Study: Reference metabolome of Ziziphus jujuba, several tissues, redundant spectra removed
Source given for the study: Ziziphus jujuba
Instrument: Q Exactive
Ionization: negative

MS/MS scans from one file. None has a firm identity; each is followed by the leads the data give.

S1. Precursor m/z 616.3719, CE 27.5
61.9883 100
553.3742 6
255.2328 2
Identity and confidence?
Ranked ion formulas (unconfirmed): C30H55N3O8P- (score 0.17, explains 100%).

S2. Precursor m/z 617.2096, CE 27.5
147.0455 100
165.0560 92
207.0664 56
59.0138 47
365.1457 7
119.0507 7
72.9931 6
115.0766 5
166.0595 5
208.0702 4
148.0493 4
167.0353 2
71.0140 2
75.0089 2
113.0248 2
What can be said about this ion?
Low-mass fragments fit 115.0766 C6H11O2-, 72.9931 C2HO3-, 59.0138 C2H3O2-. Ranked ion formulas (unconfirmed): C28H33N4O12- (score 0.19, explains 98%).

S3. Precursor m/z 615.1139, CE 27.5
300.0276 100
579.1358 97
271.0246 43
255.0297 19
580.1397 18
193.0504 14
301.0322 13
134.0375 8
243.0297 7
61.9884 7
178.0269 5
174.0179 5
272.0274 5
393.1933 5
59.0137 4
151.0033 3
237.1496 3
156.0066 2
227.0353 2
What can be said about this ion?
Ion formula probably C32H23O13-. (p = 0.57).
Assigned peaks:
m/z 300.0276 C15H8O7-•
m/z 243.0297 C13H7O5-
m/z 193.0504 C10H9O4-
m/z 59.0137 C2H3O2-
Structure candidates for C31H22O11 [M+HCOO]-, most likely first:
O=C1CC(c2ccc(O)c(O)c2)Cc2cc(Oc3c(-c4ccc(O)c(O)c4)oc4cc(O)cc(O)c4c3=O)cc(O)c21, p=0.10
other, p=0.90

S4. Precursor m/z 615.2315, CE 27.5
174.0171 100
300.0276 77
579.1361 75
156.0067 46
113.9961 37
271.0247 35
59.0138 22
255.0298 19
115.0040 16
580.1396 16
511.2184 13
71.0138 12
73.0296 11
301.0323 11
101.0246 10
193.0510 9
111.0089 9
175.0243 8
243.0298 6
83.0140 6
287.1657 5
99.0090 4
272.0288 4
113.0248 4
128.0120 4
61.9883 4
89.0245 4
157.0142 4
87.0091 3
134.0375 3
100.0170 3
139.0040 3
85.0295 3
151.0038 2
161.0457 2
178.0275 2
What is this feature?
Ion formula probably C28H39O15-. (p = 0.77).
Assigned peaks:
m/z 511.2184 C25H35O11- (C3H4O4 lost)
m/z 300.0276 C15H8O7-•
m/z 287.1657 C18H23O3-
m/z 243.0298 C13H7O5-
m/z 193.0510 C10H9O4-
m/z 175.0243 C6H7O6-
m/z 174.0171 C6H6O6-•
m/z 156.0067 C6H4O5-•
m/z 115.0040 C4H3O4-
m/z 113.9961 C4H2O4-•
m/z 113.0248 C5H5O3-
m/z 111.0089 C5H3O3-
m/z 101.0246 C4H5O3-
m/z 99.0090 C4H3O3-
m/z 83.0140 C4H3O2-
m/z 73.0296 C3H5O2-
m/z 71.0138 C3H3O2-
m/z 59.0138 C2H3O2-

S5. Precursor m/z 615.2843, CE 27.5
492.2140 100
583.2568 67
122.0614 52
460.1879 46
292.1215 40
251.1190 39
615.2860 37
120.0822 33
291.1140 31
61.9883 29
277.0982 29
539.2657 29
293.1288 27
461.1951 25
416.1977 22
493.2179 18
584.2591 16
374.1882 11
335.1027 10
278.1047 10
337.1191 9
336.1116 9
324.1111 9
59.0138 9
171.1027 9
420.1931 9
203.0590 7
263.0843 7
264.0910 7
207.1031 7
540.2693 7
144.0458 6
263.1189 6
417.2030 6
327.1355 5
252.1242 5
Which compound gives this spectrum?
Low-mass fragments fit 171.1027 C9H15O3-, 122.0614 C7H8NO-, 120.0822 C8H10N-, 59.0138 C2H3O2-.

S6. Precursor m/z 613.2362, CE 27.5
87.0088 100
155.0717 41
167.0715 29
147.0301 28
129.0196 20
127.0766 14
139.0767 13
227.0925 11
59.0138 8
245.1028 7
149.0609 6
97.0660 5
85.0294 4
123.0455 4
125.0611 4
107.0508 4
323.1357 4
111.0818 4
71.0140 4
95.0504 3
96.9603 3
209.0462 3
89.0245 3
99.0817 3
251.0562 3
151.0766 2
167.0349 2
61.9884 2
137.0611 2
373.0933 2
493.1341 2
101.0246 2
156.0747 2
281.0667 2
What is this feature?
Low-mass fragments fit 155.0717 C8H11O3-, 147.0301 C5H7O5-, 139.0767 C8H11O2-, 129.0196 C5H5O4-, 127.0766 C7H11O2-, 87.0088 C3H3O3-, 59.0138 C2H3O2-.

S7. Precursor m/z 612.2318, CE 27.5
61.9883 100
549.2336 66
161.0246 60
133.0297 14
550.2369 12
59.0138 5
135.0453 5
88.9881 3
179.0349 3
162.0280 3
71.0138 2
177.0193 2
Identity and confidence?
Low-mass fragments fit 59.0138 C2H3O2-. Ranked ion formulas (unconfirmed): C27H39N3O11P- (score 0.38, explains 91%).

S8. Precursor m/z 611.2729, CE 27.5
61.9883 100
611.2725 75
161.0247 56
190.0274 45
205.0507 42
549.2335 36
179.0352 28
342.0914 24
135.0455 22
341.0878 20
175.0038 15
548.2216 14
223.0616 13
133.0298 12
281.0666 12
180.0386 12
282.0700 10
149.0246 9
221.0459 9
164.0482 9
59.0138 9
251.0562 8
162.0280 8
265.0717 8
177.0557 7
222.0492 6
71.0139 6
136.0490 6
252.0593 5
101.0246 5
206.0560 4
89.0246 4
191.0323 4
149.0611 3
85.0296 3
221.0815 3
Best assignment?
Low-mass fragments fit 71.0139 C3H3O2-, 59.0138 C2H3O2-.

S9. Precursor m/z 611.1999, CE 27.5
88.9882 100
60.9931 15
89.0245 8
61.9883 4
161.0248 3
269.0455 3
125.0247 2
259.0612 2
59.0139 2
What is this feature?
C28H35O15-; most likely C28H36O15 as [M-H]-. No structure assigned. (p = 0.70).
Assigned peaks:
m/z 89.0245 C3H5O3-
m/z 88.9882 C2HO4-
m/z 60.9931 CHO3-

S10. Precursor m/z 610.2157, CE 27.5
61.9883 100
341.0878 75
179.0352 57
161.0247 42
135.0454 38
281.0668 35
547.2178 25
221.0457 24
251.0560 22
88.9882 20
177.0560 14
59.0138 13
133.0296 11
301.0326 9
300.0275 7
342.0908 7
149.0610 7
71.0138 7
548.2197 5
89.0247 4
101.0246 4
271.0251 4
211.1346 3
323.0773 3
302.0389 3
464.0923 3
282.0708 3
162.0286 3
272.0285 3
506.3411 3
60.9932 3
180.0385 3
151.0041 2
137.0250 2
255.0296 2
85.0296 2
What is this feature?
Low-mass fragments fit 71.0138 C3H3O2-, 59.0138 C2H3O2-.

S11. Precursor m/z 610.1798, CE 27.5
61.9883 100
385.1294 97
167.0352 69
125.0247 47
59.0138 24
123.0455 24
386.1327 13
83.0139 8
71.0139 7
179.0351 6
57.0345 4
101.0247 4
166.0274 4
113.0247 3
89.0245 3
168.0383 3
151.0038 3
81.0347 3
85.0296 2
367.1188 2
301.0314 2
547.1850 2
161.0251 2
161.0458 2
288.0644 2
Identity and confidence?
Low-mass fragments fit 125.0247 C6H5O3-, 123.0455 C7H7O2-, 83.0139 C4H3O2-, 71.0139 C3H3O2-, 59.0138 C2H3O2-.

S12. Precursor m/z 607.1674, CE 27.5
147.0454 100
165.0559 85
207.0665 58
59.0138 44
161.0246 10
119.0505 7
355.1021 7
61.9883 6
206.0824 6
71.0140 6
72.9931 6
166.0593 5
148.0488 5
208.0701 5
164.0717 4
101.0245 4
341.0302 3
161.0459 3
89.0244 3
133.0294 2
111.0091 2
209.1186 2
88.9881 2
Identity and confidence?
Ion formula probably C28H31O15-. (p = 0.89).
Assigned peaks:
m/z 207.0665 C11H11O4-
m/z 165.0559 C9H9O3-
m/z 161.0246 C9H5O3-
m/z 147.0454 C9H7O2-
m/z 119.0505 C8H7O-
m/z 72.9931 C2HO3-
m/z 71.0140 C3H3O2-
m/z 59.0138 C2H3O2-

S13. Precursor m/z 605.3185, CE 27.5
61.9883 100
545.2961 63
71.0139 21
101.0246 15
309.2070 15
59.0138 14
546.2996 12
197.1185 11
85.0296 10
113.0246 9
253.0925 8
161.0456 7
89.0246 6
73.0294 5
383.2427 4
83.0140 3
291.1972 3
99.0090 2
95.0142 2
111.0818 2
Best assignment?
Ion formula probably C29H49O13-. (p = 0.83).
Assigned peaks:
m/z 545.2961 C27H45O11- (C2H4O2 lost)
m/z 309.2070 C18H29O4-
m/z 253.0925 C9H17O8-
m/z 197.1185 C11H17O3-
m/z 161.0456 C6H9O5-
m/z 113.0246 C5H5O3-
m/z 101.0246 C4H5O3-
m/z 89.0246 C3H5O3-
m/z 85.0296 C4H5O2-
m/z 73.0294 C3H5O2-
m/z 71.0139 C3H3O2-
m/z 59.0138 C2H3O2-

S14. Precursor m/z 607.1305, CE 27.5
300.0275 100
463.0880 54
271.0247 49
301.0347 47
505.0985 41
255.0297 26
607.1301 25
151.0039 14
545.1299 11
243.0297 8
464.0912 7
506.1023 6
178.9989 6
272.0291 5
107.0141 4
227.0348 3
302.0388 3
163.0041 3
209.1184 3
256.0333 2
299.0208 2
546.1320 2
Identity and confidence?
[M-H]- of C27H28O16; a weak lead is CC(O)(CC(=O)O)CC(=O)OCC1OC(Oc2c(-c3ccc(O)c(O)c3)oc3cc(O)cc(O)c3c2=O)C(O)C(O)C1O or something close to it. Class: Flavonoids. (p = 0.52).
Assigned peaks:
m/z 607.1301 precursor
m/z 545.1299 C26H25O13- (CH2O3 lost)
m/z 505.0985 C23H21O13- (C4H6O3 lost)
m/z 463.0880 C21H19O12- (C6H8O4 lost)
m/z 300.0275 C15H8O7-•
m/z 243.0297 C13H7O5-
Structure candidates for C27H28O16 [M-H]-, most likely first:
CC(O)(CC(=O)O)CC(=O)OCC1OC(Oc2c(-c3ccc(O)c(O)c3)oc3cc(O)cc(O)c3c2=O)C(O)C(O)C1O, p=0.29
other, p=0.71

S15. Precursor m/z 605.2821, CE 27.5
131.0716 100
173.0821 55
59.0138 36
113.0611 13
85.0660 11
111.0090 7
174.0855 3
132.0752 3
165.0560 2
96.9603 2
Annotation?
Low-mass fragments fit 173.0821 C8H13O4-, 131.0716 C6H11O3-, 113.0611 C6H9O2-, 111.0090 C5H3O3-, 85.0660 C5H9O-, 59.0138 C2H3O2-. Ranked ion formulas (unconfirmed): C28H45O14- (score 0.41, explains 87%); C29H41N4O10- (score 0.18, explains 90%).

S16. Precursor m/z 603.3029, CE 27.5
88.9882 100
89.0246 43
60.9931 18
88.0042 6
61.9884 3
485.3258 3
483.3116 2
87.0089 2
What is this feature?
Low-mass fragments fit 89.0246 C3H5O3-. Often a marker: 89.0246 (lactate); isomers are possible. Ranked ion formulas (unconfirmed): C30H43N4O9- (score 0.37, explains 97%).
